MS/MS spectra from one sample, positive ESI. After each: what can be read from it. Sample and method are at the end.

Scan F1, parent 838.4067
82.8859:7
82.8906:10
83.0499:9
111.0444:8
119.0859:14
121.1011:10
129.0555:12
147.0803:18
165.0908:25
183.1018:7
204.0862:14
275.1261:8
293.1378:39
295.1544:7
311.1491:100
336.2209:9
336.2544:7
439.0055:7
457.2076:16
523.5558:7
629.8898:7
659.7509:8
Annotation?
Best ion formula, uncertain: C38H64NO19+. Confidence 0.51. It comes off at 4.8 min.
Peaks: 83.0499 C5H7O+; 111.0444 C6H7O2+; 119.0859 C9H11+; 129.0555 C6H9O3+; 147.0803 C10H11O+; 165.0908 C10H13O2+; 183.1018 C10H15O3+; 204.0862 C8H14NO5+; 293.1378 C16H21O5+; 295.1544 C16H23O5+; 311.1491 C16H23O6+; 336.2544 C20H34NO3+; 457.2076 C22H33O10+

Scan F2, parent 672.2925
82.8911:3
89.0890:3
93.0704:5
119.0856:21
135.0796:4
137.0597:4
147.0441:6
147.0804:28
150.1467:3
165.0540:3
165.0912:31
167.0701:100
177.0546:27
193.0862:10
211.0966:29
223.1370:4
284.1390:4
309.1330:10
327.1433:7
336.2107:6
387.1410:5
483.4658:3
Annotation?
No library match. No confident formula. By mass alone: 119.0856 C9H11+, 93.0704 C7H9+. It comes off at 4.8 min.

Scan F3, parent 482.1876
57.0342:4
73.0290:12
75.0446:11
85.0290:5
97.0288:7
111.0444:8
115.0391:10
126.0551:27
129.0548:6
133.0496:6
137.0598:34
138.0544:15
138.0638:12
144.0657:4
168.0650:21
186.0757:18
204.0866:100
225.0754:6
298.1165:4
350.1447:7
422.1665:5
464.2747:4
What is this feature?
Best ion formula, uncertain: C19H32NO13+. Class: Organooxygen compounds. Confidence 0.85. It comes off at 4.8 min.
Peaks: 57.0342 C3H5O+; 73.0290 C3H5O2+; 75.0446 C3H7O2+; 85.0290 C4H5O2+; 97.0288 C5H5O2+; 111.0444 C6H7O2+; 115.0391 C5H7O3+; 126.0551 C6H8NO2+; 129.0548 C6H9O3+; 133.0496 C5H9O4+; 137.0598 C8H9O2+; 138.0544 C7H8NO2+; 144.0657 C6H10NO3+; 168.0650 C8H10NO3+; 186.0757 C8H12NO4+; 204.0866 C8H14NO5+; 225.0754 C11H13O5+; 350.1447 C14H24NO9+; 422.1665 C17H28NO11+ (C2H4O2 lost)

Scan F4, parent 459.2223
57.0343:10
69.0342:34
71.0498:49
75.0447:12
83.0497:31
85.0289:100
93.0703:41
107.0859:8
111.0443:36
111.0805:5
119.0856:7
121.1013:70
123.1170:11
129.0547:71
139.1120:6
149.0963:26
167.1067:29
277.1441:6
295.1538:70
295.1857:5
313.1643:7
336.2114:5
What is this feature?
Best ion formula, uncertain: C22H35O10+. This scan alone may not settle the call. Confidence 0.75. It comes off at 4.8 min.
Peaks: 57.0343 C3H5O+; 69.0342 C4H5O+; 71.0498 C4H7O+; 75.0447 C3H7O2+; 83.0497 C5H7O+; 85.0289 C4H5O2+; 93.0703 C7H9+; 107.0859 C8H11+; 111.0443 C6H7O2+; 111.0805 C7H11O+; 119.0856 C9H11+; 123.1170 C9H15+; 129.0547 C6H9O3+; 139.1120 C9H15O+; 149.0963 C10H13O+; 167.1067 C10H15O2+; 277.1441 C16H21O4+; 295.1538 C16H23O5+; 313.1643 C16H25O6+

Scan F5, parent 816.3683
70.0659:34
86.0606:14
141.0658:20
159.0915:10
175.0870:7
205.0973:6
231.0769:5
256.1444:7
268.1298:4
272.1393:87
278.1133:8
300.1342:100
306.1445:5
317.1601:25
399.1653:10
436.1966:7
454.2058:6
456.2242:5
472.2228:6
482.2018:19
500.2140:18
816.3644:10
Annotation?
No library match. No confident formula. By mass alone: 159.0915 C10H11N2+, 141.0658 C6H9N2O2+, 86.0606 C4H8NO+, 70.0659 C4H8N+. It comes off at 4.8 min.

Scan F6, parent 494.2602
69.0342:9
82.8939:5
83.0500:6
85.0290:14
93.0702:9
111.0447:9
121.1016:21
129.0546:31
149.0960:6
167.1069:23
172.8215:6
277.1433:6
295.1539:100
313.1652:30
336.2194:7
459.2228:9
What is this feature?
Likely formula C22H36O11 ([M+NH4]+, ion C22H40NO11+). Class: Organooxygen compounds. Confidence 0.99. It comes off at 4.8 min.
Peaks: 69.0342 C4H5O+; 83.0500 C5H7O+; 85.0290 C4H5O2+; 93.0702 C7H9+; 111.0447 C6H7O2+; 129.0546 C6H9O3+; 149.0960 C10H13O+; 167.1069 C10H15O2+; 313.1652 C16H25O6+; 336.2194 C19H30NO4+; 459.2228 C22H35O10+ (H2O + NH3 lost)

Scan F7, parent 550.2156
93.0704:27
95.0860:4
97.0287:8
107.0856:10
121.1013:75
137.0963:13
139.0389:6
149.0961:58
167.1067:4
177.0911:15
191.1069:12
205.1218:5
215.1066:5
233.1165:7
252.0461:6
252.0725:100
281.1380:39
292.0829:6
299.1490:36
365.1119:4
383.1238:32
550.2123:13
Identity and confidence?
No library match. Candidate ion formulas, none certain: C23H36NO14+, score 0.22. By mass alone: 107.0856 C8H11+, 97.0287 C5H5O2+, 93.0704 C7H9+. It comes off at 4.8 min.

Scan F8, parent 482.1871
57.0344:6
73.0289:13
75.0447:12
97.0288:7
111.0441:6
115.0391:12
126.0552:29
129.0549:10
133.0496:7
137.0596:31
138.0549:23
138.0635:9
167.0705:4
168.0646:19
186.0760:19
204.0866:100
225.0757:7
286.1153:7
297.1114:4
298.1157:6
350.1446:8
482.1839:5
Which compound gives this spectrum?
Best ion formula, uncertain: C19H32NO13+. Class: Organooxygen compounds. Confidence 0.85. It comes off at 4.8 min.
Peaks: 57.0344 C3H5O+; 73.0289 C3H5O2+; 75.0447 C3H7O2+; 97.0288 C5H5O2+; 111.0441 C6H7O2+; 115.0391 C5H7O3+; 126.0552 C6H8NO2+; 129.0549 C6H9O3+; 133.0496 C5H9O4+; 137.0596 C8H9O2+; 138.0549 C7H8NO2+; 167.0705 C9H11O3+; 186.0760 C8H12NO4+; 204.0866 C8H14NO5+; 225.0757 C11H13O5+; 286.1153 C9H20NO9+; 350.1446 C14H24NO9+; 482.1839 precursor

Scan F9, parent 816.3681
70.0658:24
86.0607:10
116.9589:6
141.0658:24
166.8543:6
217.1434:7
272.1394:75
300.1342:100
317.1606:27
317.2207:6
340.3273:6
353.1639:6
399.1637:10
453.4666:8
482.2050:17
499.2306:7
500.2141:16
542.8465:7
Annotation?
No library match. No confident formula. By mass alone: 141.0658 C6H9N2O2+, 86.0607 C4H8NO+, 70.0658 C4H8N+. It comes off at 4.8 min.

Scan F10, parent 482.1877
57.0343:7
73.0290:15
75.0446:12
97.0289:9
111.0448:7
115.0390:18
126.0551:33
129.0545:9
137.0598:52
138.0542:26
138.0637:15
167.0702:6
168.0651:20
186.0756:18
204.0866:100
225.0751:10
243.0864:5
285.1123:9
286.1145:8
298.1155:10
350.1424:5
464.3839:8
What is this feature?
Best ion formula, uncertain: C19H32NO13+. Class: Organooxygen compounds. Confidence 0.85. It comes off at 4.8 min.
Peaks: 57.0343 C3H5O+; 73.0290 C3H5O2+; 75.0446 C3H7O2+; 97.0289 C5H5O2+; 111.0448 C6H7O2+; 115.0390 C5H7O3+; 126.0551 C6H8NO2+; 129.0545 C6H9O3+; 137.0598 C8H9O2+; 167.0702 C9H11O3+; 168.0651 C8H10NO3+; 186.0756 C8H12NO4+; 204.0866 C8H14NO5+; 243.0864 C11H15O6+; 285.1123 C17H17O4+; 286.1145 C9H20NO9+; 298.1155 C10H20NO9+

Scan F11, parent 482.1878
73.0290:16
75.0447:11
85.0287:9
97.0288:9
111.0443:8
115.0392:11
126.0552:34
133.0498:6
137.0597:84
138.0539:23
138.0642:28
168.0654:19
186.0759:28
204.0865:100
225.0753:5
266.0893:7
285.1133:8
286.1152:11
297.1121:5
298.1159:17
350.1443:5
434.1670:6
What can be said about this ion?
Best ion formula, uncertain: C19H32NO13+. Class: Organooxygen compounds. Confidence 0.85. It comes off at 4.9 min.
Peaks: 73.0290 C3H5O2+; 75.0447 C3H7O2+; 85.0287 C4H5O2+; 97.0288 C5H5O2+; 111.0443 C6H7O2+; 115.0392 C5H7O3+; 126.0552 C6H8NO2+; 133.0498 C5H9O4+; 137.0597 C8H9O2+; 168.0654 C8H10NO3+; 186.0759 C8H12NO4+; 204.0865 C8H14NO5+; 225.0753 C11H13O5+; 285.1133 C17H17O4+; 286.1152 C9H20NO9+; 350.1443 C14H24NO9+; 434.1670 C18H28NO11+ (CH4O2 lost)

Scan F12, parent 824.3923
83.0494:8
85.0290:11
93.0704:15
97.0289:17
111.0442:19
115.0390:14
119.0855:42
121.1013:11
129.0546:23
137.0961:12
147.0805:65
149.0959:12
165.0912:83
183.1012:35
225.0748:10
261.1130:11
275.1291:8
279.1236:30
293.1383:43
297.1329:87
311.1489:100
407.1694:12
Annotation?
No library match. No confident formula. By mass alone: 119.0855 C9H11+, 115.0390 C5H7O3+, 97.0289 C5H5O2+, 93.0704 C7H9+, 85.0290 C4H5O2+, 83.0494 C5H7O+. It comes off at 4.9 min.

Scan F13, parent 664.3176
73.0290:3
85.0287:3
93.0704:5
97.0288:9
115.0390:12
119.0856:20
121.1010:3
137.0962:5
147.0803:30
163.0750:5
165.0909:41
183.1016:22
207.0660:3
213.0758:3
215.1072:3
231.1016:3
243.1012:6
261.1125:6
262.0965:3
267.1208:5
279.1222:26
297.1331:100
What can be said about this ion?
Best ion formula, uncertain: C30H50NO15+. This scan alone may not settle the call. Confidence 0.61. It comes off at 4.9 min.
Peaks: 93.0704 C7H9+; 97.0288 C5H5O2+; 115.0390 C5H7O3+; 119.0856 C9H11+; 137.0962 C9H13O+; 147.0803 C10H11O+; 163.0750 C10H11O2+; 165.0909 C10H13O2+; 183.1016 C10H15O3+; 243.1012 C15H15O3+; 261.1125 C15H17O4+; 279.1222 C15H19O5+; 297.1331 C15H21O6+

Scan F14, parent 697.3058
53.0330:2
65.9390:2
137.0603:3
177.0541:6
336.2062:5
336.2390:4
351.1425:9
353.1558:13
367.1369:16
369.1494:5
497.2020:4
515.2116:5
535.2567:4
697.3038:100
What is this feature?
Likely formula C32H50O15 ([M+Na]+, ion C32H50NaO15+). This scan alone may not settle the call. Confidence 0.91. It comes off at 4.9 min.
Peaks: 137.0603 C8H9O2+; 177.0541 C10H9O3+; 336.2062 C21H29NaO2+•; 351.1425 C16H24NaO7+; 353.1558 C25H21O2+; 367.1369 C16H24NaO8+; 369.1494 C25H21O3+; 535.2567 C28H39O10+; 697.3038 precursor

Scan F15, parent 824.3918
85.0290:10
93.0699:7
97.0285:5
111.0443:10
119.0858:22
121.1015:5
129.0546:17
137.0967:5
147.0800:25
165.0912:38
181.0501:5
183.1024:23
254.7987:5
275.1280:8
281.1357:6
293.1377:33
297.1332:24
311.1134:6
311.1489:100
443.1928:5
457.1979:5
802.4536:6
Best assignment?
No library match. No confident formula. By mass alone: 137.0967 C9H13O+, 119.0858 C9H11+, 111.0443 C6H7O2+, 93.0699 C7H9+, 85.0290 C4H5O2+. It comes off at 4.9 min.

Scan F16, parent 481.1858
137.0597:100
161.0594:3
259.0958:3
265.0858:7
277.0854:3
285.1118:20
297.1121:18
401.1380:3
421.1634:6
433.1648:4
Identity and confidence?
Best ion formula, uncertain: C27H29O8+. Confidence 0.86. It comes off at 4.9 min.
Peaks: 137.0597 C8H9O2+; 265.0858 C17H13O3+; 285.1118 C17H17O4+; 297.1121 C18H17O4+

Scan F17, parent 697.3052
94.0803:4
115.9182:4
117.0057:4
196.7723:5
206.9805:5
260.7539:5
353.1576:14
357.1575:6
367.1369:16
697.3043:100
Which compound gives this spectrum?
The ion is C32H50NaO15+. This scan alone may not settle the call. It comes off at 4.9 min.

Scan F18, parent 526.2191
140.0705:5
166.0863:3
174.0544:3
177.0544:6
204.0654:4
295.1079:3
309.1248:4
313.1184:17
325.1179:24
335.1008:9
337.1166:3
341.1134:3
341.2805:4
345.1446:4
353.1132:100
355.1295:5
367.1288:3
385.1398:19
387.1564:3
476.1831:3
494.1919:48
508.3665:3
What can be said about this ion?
Best ion formula, uncertain: C27H32N3O8+. Confidence 0.51. It comes off at 4.9 min.
Peaks: 140.0705 C7H10NO2+; 177.0544 C10H9O3+; 309.1248 C18H17N2O3+; 313.1184 C17H17N2O4+; 325.1179 C18H17N2O4+; 345.1446 C18H21N2O5+; 353.1132 C19H17N2O5+; 355.1295 C19H19N2O5+; 385.1398 C20H21N2O6+; 494.1919 C26H28N3O7+ (CH4O lost)

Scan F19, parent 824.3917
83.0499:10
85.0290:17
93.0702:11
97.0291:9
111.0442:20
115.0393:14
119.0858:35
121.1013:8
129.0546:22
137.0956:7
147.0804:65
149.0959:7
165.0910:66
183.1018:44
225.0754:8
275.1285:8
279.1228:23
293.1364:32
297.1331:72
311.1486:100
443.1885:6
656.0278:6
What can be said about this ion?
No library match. No confident formula. By mass alone: 119.0858 C9H11+, 115.0393 C5H7O3+, 97.0291 C5H5O2+, 93.0702 C7H9+, 85.0290 C4H5O2+, 83.0499 C5H7O+. It comes off at 4.9 min.

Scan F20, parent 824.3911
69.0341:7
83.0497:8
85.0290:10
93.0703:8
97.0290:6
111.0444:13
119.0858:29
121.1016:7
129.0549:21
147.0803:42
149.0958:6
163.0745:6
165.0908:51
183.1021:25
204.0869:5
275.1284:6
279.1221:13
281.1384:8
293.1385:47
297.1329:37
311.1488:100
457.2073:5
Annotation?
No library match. No confident formula. By mass alone: 119.0858 C9H11+, 111.0444 C6H7O2+, 97.0290 C5H5O2+, 93.0703 C7H9+, 85.0290 C4H5O2+, 83.0497 C5H7O+, 69.0341 C4H5O+. It comes off at 4.9 min.

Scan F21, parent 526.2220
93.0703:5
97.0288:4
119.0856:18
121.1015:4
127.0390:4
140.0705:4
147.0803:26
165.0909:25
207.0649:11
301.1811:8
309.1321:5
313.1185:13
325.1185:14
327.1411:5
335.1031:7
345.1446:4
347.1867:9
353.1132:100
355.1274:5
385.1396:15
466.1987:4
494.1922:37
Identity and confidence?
Best ion formula, uncertain: C27H32N3O8+. Confidence 0.51. It comes off at 5.0 min.
Peaks: 93.0703 C7H9+; 119.0856 C9H11+; 127.0390 C6H7O3+; 147.0803 C10H11O+; 165.0909 C10H13O2+; 207.0649 C11H11O4+; 301.1811 C19H25O3+; 313.1185 C17H17N2O4+; 325.1185 C18H17N2O4+; 335.1031 C19H15N2O4+; 345.1446 C18H21N2O5+; 347.1867 C20H27O5+; 353.1132 C19H17N2O5+; 385.1396 C20H21N2O6+; 494.1922 C26H28N3O7+ (CH4O lost)

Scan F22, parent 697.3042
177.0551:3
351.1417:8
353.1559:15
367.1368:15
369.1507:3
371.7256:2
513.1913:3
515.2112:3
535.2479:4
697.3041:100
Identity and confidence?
Best ion formula, uncertain: C32H50NaO15+. This scan alone may not settle the call. Confidence 0.78. It comes off at 5.0 min.
Peaks: 177.0551 C10H9O3+; 351.1417 C16H24NaO7+; 353.1559 C25H21O2+; 367.1368 C16H24NaO8+; 369.1507 C25H21O3+; 697.3041 precursor

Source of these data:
Organism or sample type: Acacia paradoxa
Acquired on: Orbitrap Fusion
Run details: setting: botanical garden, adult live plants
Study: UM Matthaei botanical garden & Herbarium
Tags: Plant peptides
